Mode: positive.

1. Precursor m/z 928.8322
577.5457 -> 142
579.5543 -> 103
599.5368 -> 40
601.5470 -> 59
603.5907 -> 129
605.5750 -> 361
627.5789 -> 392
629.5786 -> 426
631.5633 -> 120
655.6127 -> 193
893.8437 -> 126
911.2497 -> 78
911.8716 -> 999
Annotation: Tentative composition C59H110NO6+. A better scan would help confirm this. It comes off at 1707 s.

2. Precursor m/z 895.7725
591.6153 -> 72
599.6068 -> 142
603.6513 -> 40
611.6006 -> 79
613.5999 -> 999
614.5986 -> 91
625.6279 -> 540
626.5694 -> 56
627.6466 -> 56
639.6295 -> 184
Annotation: Composition C56H104NaO6+; not identified further. A better scan would help confirm this. It comes off at 1708 s.

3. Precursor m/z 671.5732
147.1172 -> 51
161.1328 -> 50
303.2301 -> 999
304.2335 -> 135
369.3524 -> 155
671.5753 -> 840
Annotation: Tentatively the lipid CE 18:2 (C45H76O2, [M+Na]+). It comes off at 1709 s.
Fragment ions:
147.1172 = C11H15+
161.1328 = C12H17+
303.2301 = C18H32NaO2+
369.3524 = C27H45+
671.5753 = precursor

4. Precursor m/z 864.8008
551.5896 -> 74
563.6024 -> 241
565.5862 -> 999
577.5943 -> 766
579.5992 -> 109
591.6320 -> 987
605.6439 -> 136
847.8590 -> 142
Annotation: Composition C54H106NO6+; not identified further. A better scan would help confirm this. It comes off at 1711 s.
Fragment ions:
577.5943 = C39H77O2+

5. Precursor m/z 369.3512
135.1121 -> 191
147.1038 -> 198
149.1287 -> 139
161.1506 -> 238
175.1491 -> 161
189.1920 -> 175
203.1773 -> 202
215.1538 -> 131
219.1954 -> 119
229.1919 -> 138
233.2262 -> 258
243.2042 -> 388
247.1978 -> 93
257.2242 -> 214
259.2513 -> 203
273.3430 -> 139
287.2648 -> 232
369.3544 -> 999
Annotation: Fragments with one fitting formula: 149.1287 C6H17N2O2+. It comes off at 1713 s.

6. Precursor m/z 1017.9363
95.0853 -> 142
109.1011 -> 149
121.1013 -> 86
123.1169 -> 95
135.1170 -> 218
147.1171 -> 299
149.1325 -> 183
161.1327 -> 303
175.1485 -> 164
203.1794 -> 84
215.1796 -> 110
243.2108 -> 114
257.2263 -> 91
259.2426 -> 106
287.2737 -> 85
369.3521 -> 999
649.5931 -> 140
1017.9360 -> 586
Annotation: Fragments with one fitting formula: 161.1327 C12H17+, 149.1325 C11H17+, 147.1171 C11H15+, 135.1170 C10H15+, 123.1169 C9H15+, 121.1013 C9H13+, 109.1011 C8H13+, 95.0853 C7H11+. It comes off at 1715 s.

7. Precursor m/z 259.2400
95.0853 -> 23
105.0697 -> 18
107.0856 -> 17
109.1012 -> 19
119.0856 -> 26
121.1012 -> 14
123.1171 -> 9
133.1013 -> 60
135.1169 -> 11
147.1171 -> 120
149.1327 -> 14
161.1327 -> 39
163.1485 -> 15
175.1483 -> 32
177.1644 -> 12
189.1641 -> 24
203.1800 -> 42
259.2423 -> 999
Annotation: Fragments with one fitting formula: 123.1171 C9H15+, 109.1012 C8H13+, 105.0697 C8H9+, 95.0853 C7H11+. It comes off at 1716 s.

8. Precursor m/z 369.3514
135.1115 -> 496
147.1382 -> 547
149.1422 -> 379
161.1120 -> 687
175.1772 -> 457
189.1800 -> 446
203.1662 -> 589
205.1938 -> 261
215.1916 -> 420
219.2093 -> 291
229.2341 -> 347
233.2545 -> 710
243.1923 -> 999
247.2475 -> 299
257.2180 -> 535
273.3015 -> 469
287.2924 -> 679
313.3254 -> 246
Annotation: Composition C27H45+; not identified further. A better scan would help confirm this. Much of the strong signal is not assigned to this ion. It comes off at 1722 s.

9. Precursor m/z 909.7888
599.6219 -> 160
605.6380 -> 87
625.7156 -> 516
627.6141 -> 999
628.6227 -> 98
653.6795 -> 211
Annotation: Tentative composition C57H106NaO6+. This ion alone may not settle the call. It comes off at 1722 s.

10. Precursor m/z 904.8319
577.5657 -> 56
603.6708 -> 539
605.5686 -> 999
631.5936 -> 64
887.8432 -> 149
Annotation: Tentative composition C57H110NO6+. A better scan would help confirm this. It comes off at 1728 s.

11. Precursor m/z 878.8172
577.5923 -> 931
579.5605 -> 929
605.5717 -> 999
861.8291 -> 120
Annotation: Composition C55H108NO6+; not identified further. A better scan would help confirm this. It comes off at 1730 s.
Fragment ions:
577.5923 = C39H77O2+

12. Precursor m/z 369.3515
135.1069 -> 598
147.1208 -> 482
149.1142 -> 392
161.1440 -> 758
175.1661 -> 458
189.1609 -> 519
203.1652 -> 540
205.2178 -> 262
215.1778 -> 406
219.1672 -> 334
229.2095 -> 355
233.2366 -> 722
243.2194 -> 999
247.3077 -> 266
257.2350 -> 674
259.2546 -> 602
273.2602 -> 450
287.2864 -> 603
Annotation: Tentative composition C27H45+. A better scan would help confirm this. Much of the strong signal is not assigned to this ion. It comes off at 1731 s.

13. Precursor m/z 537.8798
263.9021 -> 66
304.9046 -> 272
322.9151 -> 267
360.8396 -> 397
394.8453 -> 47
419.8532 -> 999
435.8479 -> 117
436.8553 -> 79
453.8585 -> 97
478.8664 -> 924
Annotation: Likely inorganic or metal-containing ion. It comes off at 1731 s.

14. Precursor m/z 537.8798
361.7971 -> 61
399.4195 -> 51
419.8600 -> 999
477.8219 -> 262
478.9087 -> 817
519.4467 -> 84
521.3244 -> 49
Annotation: Likely inorganic or metal-containing ion. A better scan would help confirm this. It comes off at 1731 s.

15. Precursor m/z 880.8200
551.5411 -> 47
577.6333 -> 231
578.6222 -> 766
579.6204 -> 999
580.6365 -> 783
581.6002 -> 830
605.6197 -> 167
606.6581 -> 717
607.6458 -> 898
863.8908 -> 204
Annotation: Tentative composition C55H108NO6+. What was isolated is the M+2 isotope of that ion. It comes off at 1732 s.

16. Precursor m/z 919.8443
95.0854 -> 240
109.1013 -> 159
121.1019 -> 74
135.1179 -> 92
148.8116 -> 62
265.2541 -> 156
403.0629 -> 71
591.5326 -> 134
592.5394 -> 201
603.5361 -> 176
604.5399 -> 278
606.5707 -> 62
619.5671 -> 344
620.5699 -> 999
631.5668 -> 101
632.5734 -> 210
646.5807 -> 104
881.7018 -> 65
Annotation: Tentative composition C57H111N2O6+. This ion alone may not settle the call. It comes off at 1735 s.
Fragment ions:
95.0854 = C7H11+
109.1013 = C8H13+
121.1019 = C9H13+
135.1179 = C10H15+
603.5361 = C39H71O4+
619.5671 = C40H75O4+
631.5668 = C41H75O4+
632.5734 = C41H76O4+•

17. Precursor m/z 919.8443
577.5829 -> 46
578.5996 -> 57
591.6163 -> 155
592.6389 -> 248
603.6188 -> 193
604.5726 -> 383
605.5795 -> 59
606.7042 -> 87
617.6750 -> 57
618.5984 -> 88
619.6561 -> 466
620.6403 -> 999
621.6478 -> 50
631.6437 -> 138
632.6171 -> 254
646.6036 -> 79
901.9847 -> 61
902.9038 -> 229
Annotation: Tentative composition C57H111N2O6+. This ion alone may not settle the call. It comes off at 1735 s.

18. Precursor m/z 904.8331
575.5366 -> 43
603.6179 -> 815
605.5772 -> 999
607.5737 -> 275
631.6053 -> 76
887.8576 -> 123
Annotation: Tentative composition C57H110NO6+. It comes off at 1737 s.

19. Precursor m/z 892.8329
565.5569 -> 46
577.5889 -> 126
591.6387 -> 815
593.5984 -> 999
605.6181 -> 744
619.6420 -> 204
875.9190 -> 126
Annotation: Tentative composition C56H110NO6+. A better scan would help confirm this. It comes off at 1737 s.

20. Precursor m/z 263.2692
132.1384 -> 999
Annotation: Tentative composition C14H35N2O2+. It comes off at 1738 s.
Fragment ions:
132.1384 = C7H18NO+ loss of C7H17NO

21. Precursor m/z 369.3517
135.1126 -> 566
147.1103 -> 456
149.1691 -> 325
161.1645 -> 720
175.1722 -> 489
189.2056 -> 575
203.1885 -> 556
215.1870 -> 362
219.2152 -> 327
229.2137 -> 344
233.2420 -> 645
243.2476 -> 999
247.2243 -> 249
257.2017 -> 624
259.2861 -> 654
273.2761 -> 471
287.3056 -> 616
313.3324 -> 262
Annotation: Tentative composition C27H45+. A better scan would help confirm this. Much of the strong signal is not assigned to this ion. It comes off at 1740 s.

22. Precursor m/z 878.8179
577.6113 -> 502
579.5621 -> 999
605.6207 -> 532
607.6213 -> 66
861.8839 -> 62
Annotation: Tentative composition C55H108NO6+. A better scan would help confirm this. It comes off at 1740 s.

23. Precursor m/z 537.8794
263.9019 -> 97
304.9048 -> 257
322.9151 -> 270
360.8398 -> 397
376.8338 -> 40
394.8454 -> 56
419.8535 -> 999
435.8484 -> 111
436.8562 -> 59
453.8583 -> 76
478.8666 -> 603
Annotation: Likely inorganic or metal-containing ion. It comes off at 1740 s.

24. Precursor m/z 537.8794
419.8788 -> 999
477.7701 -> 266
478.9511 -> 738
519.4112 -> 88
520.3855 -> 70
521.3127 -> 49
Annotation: Likely inorganic or metal-containing ion. It comes off at 1741 s.

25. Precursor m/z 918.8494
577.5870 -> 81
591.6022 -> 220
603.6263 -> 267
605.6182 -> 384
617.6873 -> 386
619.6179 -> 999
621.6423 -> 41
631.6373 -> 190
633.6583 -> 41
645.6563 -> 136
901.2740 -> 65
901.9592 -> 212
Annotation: Tentative composition C58H112NO6+. It comes off at 1744 s.

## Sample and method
MS platform: LTQ Velos ETD
Study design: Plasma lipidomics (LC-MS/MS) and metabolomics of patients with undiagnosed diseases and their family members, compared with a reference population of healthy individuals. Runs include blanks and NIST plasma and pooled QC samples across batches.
Sample: run type: pooled QC; method: LC-MS/MS lipidomics, positive mode
Project: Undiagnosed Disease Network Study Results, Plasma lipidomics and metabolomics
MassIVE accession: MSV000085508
